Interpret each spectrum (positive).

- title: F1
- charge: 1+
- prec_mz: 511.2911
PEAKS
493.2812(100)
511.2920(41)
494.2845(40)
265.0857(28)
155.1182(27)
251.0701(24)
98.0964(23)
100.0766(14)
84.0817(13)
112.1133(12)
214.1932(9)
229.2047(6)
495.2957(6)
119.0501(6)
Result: C28H39N4O5+; most likely C28H38N4O5 as [M+H]+. No structure assigned. A better scan would help confirm this. Retention time: 1.3 min.
Peaks:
84.0817 = C5H10N+
98.0964 = C6H12N+
100.0766 = C5H10NO+
119.0501 = C8H7O+
155.1182 = C8H15N2O+
251.0701 = C16H11O3+
265.0857 = C17H13O3+
493.2812 = C28H37N4O4+
511.2920 = C28H39N4O5+ (precursor)

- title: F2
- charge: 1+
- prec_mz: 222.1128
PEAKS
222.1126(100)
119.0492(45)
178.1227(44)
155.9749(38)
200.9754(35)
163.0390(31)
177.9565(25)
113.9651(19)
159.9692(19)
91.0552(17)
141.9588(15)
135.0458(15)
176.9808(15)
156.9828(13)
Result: Composition C12H16NO3+; not identified further. Retention time: 1.3 min.

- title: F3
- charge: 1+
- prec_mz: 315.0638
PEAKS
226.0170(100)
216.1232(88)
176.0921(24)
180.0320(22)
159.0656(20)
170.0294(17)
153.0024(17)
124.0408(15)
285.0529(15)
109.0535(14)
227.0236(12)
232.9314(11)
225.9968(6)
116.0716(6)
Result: Precursor loses CH2O to 285.0529. Retention time: 1.3 min.

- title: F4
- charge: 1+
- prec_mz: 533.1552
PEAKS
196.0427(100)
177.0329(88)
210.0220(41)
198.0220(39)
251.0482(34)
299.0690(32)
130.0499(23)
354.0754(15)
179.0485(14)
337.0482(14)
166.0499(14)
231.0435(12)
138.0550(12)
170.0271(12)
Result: C20H29N4O11S+; most likely C20H28N4O11S as [M+H]+. No structure assigned. Class: Carboxylic acids and derivatives. Retention time: 1.3 min.
Peaks:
130.0499 = C5H8NO3+
138.0550 = C7H8NO2+
166.0499 = C8H8NO3+
170.0271 = C7H8NO2S+
196.0427 = C9H10NO2S+
198.0220 = C8H8NO3S+
210.0220 = C9H8NO3S+
299.0690 = C12H15N2O5S+
337.0482 = C14H13N2O6S+
354.0754 = C14H16N3O6S+

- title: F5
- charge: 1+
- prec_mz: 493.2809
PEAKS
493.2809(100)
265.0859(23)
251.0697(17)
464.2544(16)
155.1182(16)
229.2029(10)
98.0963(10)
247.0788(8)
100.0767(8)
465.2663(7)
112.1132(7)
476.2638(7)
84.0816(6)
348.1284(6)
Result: Tentatively O=C1C2c3cc(ccc3OC2c2ccc(O)cc2)C2CC(O)=NCCCN1CCCCNCCCN2 or a related isomer (C28H36N4O4, [M+H]+). Retention time: 1.3 min.
Ranked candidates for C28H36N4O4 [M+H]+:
O=C1C2c3cc(ccc3OC2c2ccc(O)cc2)C2CC(O)=NCCCN1CCCCNCCCN2, p=35%
O=C1CC2NCCCNCCCCN(CCCN1)C(=O)C=Cc1ccc(O)c(c1)Oc1ccc2cc1, p=12%
O=C1CC2NCCCNCCCCN(CCCN1)C(=O)C1c3c(cccc32)OC1c1ccc(O)cc1, p=11%
O=C1CC2NCCCCNCCCN(CCCN1)C(=O)C1c3cc2ccc3OC1c1ccc(O)cc1, p=6%
not listed, p=36%
Peaks:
84.0816 = C5H10N+
98.0963 = C6H12N+
100.0767 = C5H10NO+
155.1182 = C8H15N2O+
229.2029 = C11H25N4O+
251.0697 = C16H11O3+
265.0859 = C17H13O3+
464.2544 = C27H34N3O4+
493.2809 = C28H37N4O4+ (precursor)

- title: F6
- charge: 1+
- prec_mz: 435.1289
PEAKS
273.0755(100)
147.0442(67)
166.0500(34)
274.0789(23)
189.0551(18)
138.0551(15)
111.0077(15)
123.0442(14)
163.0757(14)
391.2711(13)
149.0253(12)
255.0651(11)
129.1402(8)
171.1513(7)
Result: C21H23O10+; most likely C21H22O10 as [M+H]+. No structure assigned. Retention time: 1.3 min.
Peaks:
111.0077 = C5H3O3+
123.0442 = C7H7O2+
147.0442 = C9H7O2+
163.0757 = C10H11O2+
189.0551 = C11H9O3+
255.0651 = C15H11O4+
273.0755 = C15H13O5+

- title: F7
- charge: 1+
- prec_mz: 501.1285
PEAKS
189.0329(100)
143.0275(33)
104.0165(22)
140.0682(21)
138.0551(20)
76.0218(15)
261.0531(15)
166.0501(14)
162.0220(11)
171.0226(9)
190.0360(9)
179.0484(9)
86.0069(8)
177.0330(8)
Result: Best ion formula, uncertain: C19H25N4O10S+. Retention time: 1.3 min.
Peaks:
76.0218 = C2H6NS+
86.0069 = C3H4NS+
104.0165 = C3H6NOS+
138.0551 = C7H8NO2+
143.0275 = C5H7N2OS+
162.0220 = C5H8NO3S+
166.0501 = C8H8NO3+
261.0531 = C9H13N2O5S+

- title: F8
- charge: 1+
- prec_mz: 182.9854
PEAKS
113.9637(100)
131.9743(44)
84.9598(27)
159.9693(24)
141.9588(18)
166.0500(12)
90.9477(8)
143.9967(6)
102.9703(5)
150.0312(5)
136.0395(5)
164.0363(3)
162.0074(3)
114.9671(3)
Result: Reads as inorganic or metal-containing ion. Retention time: 1.3 min.

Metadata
Species: Zea mays
Acquired on: Q-Exactive
Preparation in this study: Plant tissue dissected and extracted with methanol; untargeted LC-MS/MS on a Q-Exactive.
Sample metadata: extract: methanol; treatment: untreated control; material: corn plant tissue
Study: Corn-Bacillus Interaction V
Repository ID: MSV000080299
